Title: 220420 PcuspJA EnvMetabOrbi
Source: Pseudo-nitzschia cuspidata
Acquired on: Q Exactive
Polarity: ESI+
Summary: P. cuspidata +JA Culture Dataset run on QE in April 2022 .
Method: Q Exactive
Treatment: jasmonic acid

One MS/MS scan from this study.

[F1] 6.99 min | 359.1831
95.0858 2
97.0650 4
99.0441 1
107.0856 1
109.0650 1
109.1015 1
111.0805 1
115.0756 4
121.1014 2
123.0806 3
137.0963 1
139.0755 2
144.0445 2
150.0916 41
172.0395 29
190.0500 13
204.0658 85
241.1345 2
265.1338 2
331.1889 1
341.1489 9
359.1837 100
Composition C19H28NaO5+; not identified further. Another ion of the same compound would help confirm this. Some main peaks are unassigned, so the spectrum may be mixed.
